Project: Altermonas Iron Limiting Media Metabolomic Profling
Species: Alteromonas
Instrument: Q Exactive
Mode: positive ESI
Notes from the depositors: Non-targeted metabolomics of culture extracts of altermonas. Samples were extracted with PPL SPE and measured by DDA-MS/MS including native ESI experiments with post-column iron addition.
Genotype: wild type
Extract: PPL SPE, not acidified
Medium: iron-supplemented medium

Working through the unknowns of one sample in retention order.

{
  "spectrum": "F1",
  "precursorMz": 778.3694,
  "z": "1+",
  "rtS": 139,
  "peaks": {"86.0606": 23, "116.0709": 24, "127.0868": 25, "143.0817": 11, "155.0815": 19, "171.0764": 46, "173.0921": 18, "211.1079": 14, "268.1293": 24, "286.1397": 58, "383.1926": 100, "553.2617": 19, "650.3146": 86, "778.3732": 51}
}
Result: Likely formula C34H51N9O12 ([M+H]+, ion C34H52N9O12+). Likely class: Polypeptides. Estimated probability 0.81.
Fragment ions: m/z 86.0606 C4H8NO+ | m/z 116.0709 C5H10NO2+ | m/z 127.0868 C6H11N2O+ | m/z 143.0817 C6H11N2O2+ | m/z 155.0815 C7H11N2O2+ | m/z 171.0764 C7H11N2O3+ | m/z 173.0921 C7H13N2O3+ | m/z 211.1079 C10H15N2O3+ | m/z 778.3732 C34H52N9O12+ (precursor)

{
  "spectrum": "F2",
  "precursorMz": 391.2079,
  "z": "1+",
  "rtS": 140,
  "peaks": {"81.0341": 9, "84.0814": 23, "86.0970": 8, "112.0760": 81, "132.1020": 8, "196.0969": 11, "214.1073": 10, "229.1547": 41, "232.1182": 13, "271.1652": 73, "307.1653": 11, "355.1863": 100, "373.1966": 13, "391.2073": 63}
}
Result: Likely formula C17H30N2O8 ([M+H]+, ion C17H31N2O8+). Likely class: Carboxylic acids and derivatives. Estimated probability 0.88.
Fragment ions: m/z 81.0341 C5H5O+ | m/z 84.0814 C5H10N+ | m/z 86.0970 C5H12N+ | m/z 112.0760 C6H10NO+ | m/z 132.1020 C6H14NO2+ | m/z 196.0969 C10H14NO3+ (C7H17NO5 lost) | m/z 214.1073 C10H16NO4+ (C7H15NO4 lost) | m/z 229.1547 C11H21N2O3+ (C6H10O5 lost) | m/z 232.1182 C10H18NO5+ (C7H13NO3 lost) | m/z 271.1652 C13H23N2O4+ (C4H8O4 lost) | m/z 307.1653 C16H23N2O4+ (CH8O4 lost) | m/z 355.1863 C17H27N2O6+ (2 H2O lost) | m/z 373.1966 C17H29N2O7+ (H2O lost) | m/z 391.2073 C17H31N2O8+ (precursor)

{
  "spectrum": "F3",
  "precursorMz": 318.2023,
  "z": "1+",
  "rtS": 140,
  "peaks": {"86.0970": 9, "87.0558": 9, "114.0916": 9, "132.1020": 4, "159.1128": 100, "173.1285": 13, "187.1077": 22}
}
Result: Likely formula C14H27N3O5 ([M+H]+, ion C14H28N3O5+). Likely class: Carboxylic acids and derivatives. Estimated probability 0.99.
Possible structures for C14H27N3O5 [M+H]+ (probability): 0.25 Ser-Val-Leu, CC(C)CC(NC(=O)C(NC(=O)C(N)CO)C(C)C)C(=O)O | 0.12 Ser-Val-Ile, CCC(C)C(NC(=O)C(NC(=O)C(N)CO)C(C)C)C(=O)O | 0.63 none of these
Fragment ions: m/z 86.0970 C5H12N+ | m/z 87.0558 C3H7N2O+ | m/z 114.0916 C6H12NO+ | m/z 132.1020 C6H14NO2+ (C8H14N2O3 lost) | m/z 159.1128 C7H15N2O2+ (C7H13NO3 lost) | m/z 173.1285 C8H17N2O2+ (C6H11NO3 lost) | m/z 187.1077 C8H15N2O3+ (C6H13NO2 lost)

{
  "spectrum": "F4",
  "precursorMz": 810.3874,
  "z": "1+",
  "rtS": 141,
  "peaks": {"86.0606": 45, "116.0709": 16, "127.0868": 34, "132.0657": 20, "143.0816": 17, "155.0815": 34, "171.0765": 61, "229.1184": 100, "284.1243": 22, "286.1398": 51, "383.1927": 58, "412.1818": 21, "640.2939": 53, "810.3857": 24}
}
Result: Small ions: 171.0765 C7H11N2O3+, 143.0816 C6H11N2O2+, 132.0657 C5H10NO3+, 127.0868 C6H11N2O+, 116.0709 C5H10NO2+, 86.0606 C4H8NO+.

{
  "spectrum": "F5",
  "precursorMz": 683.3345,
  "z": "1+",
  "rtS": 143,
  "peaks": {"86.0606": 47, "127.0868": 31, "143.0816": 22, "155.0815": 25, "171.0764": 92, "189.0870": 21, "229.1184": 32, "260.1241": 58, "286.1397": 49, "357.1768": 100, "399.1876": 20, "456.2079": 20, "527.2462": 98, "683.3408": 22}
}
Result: Tentative composition C29H47N8O11+. Estimated probability 0.68.
Fragment ions: m/z 86.0606 C4H8NO+ | m/z 127.0868 C6H11N2O+ | m/z 143.0816 C6H11N2O2+ | m/z 155.0815 C7H11N2O2+ | m/z 171.0764 C7H11N2O3+ | m/z 189.0870 C7H13N2O4+ | m/z 229.1184 C10H17N2O4+ | m/z 260.1241 C10H18N3O5+ | m/z 683.3408 C29H47N8O11+ (precursor)

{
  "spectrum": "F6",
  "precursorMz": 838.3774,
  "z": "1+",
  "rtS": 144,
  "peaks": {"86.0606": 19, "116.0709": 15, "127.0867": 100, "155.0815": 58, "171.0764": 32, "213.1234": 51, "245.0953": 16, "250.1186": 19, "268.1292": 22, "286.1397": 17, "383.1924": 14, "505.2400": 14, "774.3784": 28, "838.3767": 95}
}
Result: Small ions: 171.0764 C7H11N2O3+, 116.0709 C5H10NO2+, 86.0606 C4H8NO+.

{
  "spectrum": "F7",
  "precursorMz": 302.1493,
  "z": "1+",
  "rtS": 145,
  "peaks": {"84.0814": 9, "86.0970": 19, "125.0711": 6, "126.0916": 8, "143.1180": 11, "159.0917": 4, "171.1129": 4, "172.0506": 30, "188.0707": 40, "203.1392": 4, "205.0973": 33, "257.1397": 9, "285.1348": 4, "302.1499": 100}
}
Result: Tentatively prolyltryptophan, O=C(O)C(Cc1c[nH]c2ccccc12)NC(=O)C1CCCN1 or a related isomer (C16H19N3O3, [M+H]+). Likely class: Carboxylic acids and derivatives. Estimated probability 0.69.
Possible structures for C16H19N3O3 [M+H]+ (probability): 0.69 prolyltryptophan, O=C(O)C(Cc1c[nH]c2ccccc12)NC(=O)C1CCCN1 | 0.31 none of these
Fragment ions: m/z 84.0814 C5H10N+ | m/z 86.0970 C5H12N+ | m/z 125.0711 C6H9N2O+ (C10H11NO2 lost) | m/z 126.0916 C7H12NO+ (C9H8N2O2 lost) | m/z 143.1180 C7H15N2O+ (C9H5NO2 lost) | m/z 159.0917 C10H11N2+ (C6H9NO3 lost) | m/z 171.1129 C8H15N2O2+ (C8H5NO lost) | m/z 172.0506 C9H6N3O+ (C7H14O2 lost) | m/z 188.0707 C11H10NO2+ (C5H10N2O lost) | m/z 205.0973 C11H13N2O2+ (C5H7NO lost) | m/z 302.1499 C16H20N3O3+ (precursor)

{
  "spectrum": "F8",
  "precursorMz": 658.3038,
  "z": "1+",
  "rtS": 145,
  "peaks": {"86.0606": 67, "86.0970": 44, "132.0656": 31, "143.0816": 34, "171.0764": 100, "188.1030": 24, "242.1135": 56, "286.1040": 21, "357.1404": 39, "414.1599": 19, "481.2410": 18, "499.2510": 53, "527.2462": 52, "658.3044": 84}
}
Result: Likely formula C27H43N7O12 ([M+H]+, ion C27H44N7O12+). Estimated probability 0.81.
Fragment ions: m/z 86.0606 C4H8NO+ | m/z 86.0970 C5H12N+ | m/z 132.0656 C5H10NO3+ | m/z 143.0816 C6H11N2O2+ | m/z 171.0764 C7H11N2O3+ | m/z 188.1030 C7H14N3O3+ | m/z 242.1135 C10H16N3O4+ | m/z 658.3044 C27H44N7O12+ (precursor)

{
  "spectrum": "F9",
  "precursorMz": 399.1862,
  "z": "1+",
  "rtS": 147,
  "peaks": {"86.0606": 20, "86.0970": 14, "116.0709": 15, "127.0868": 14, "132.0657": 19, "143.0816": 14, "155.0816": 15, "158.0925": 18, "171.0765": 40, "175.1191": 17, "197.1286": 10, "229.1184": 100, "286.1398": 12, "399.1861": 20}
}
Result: Likely formula C17H26N4O7 ([M+H]+, ion C17H27N4O7+). Estimated probability 0.77.
Fragment ions: m/z 86.0606 C4H8NO+ | m/z 86.0970 C5H12N+ | m/z 116.0709 C5H10NO2+ | m/z 127.0868 C6H11N2O+ | m/z 132.0657 C5H10NO3+ | m/z 143.0816 C6H11N2O2+ | m/z 155.0816 C7H11N2O2+ | m/z 158.0925 C6H12N3O2+ | m/z 171.0765 C7H11N2O3+ | m/z 175.1191 C6H15N4O2+ | m/z 197.1286 C10H17N2O2+ | m/z 229.1184 C10H17N2O4+ (C7H10N2O3 lost) | m/z 286.1398 C12H20N3O5+ (C5H7NO2 lost) | m/z 399.1861 C17H27N4O7+ (precursor)

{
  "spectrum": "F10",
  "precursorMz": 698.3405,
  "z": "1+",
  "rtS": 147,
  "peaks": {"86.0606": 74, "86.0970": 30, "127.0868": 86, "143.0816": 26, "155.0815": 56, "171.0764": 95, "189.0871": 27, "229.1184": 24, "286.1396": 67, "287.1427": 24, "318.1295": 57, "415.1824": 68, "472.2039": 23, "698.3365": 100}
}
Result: Small ions: 171.0764 C7H11N2O3+, 143.0816 C6H11N2O2+, 127.0868 C6H11N2O+, 86.0970 C5H12N+, 86.0606 C4H8NO+. Often a marker: 86.0970 (leucine or isoleucine immonium); isomers are possible.

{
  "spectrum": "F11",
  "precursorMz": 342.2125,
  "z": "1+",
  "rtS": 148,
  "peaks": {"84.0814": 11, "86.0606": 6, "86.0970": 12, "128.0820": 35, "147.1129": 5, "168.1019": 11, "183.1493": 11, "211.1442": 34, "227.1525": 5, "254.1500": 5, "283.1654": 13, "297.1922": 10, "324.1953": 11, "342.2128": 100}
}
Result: Neutral losses: CH3NO to 297.1922. Small ions: 147.1129 C6H15N2O2+, 86.0970 C5H12N+, 86.0606 C4H8NO+, 84.0814 C5H10N+. Often a marker: 86.0970 (leucine or isoleucine immonium), 84.0814 (lysine or pipecolate immonium); isomers are possible. Tentative formulas, best first: C15H28N5O4+ (score 0.13, explains 91%).

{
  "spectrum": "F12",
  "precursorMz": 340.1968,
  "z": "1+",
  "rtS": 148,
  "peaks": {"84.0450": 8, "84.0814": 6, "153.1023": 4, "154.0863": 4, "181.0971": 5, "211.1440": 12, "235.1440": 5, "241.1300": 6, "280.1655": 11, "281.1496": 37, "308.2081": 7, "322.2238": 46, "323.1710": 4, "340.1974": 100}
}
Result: Tentative composition C15H26N5O4+. Estimated probability 0.86.
Fragment ions: m/z 84.0450 C4H6NO+ | m/z 84.0814 C5H10N+ | m/z 153.1023 C8H13N2O+ (C7H13N3O3 lost) | m/z 154.0863 C8H12NO2+ (C7H14N4O2 lost) | m/z 181.0971 C9H13N2O2+ (C6H13N3O2 lost) | m/z 211.1440 C11H19N2O2+ (C4H7N3O2 lost) | m/z 235.1440 C13H19N2O2+ (C2H7N3O2 lost) | m/z 241.1300 C10H17N4O3+ (C5H9NO lost) | m/z 280.1655 C14H22N3O3+ (CH4N2O lost) | m/z 281.1496 C14H21N2O4+ (CH5N3 lost) | m/z 323.1710 C15H23N4O4+ (NH3 lost) | m/z 340.1974 C15H26N5O4+ (precursor)

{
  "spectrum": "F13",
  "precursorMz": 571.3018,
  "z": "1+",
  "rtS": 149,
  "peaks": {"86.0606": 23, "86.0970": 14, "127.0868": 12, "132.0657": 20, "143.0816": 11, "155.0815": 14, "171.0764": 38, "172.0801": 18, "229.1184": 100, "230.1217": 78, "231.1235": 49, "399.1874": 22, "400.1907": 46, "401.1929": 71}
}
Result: Small ions: 171.0764 C7H11N2O3+, 143.0816 C6H11N2O2+, 132.0657 C5H10NO3+, 127.0868 C6H11N2O+, 86.0970 C5H12N+, 86.0606 C4H8NO+.

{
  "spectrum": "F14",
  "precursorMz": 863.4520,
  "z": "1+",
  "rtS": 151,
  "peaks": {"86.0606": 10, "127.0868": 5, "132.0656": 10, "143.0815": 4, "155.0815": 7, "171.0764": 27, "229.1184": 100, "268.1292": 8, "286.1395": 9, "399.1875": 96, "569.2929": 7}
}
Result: Small ions: 171.0764 C7H11N2O3+, 132.0656 C5H10NO3+, 86.0606 C4H8NO+.

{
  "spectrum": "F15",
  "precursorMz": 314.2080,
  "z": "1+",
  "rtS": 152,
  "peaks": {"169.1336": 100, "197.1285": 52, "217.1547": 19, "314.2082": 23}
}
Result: Tentatively Pro-Val-Val, CC(C)C(NC(=O)C(NC(=O)C1CCCN1)C(C)C)C(=O)O or a related isomer (C15H27N3O4, [M+H]+). Likely class: Polypeptides. Estimated probability 0.61.
Possible structures for C15H27N3O4 [M+H]+ (probability): 0.61 Pro-Val-Val, CC(C)C(NC(=O)C(NC(=O)C1CCCN1)C(C)C)C(=O)O | 0.39 none of these
Fragment ions: m/z 169.1336 C9H17N2O+ (C6H11NO3 lost) | m/z 197.1285 C10H17N2O2+ (C5H11NO2 lost) | m/z 217.1547 C10H21N2O3+ (C5H7NO lost) | m/z 314.2082 C15H28N3O4+ (precursor)
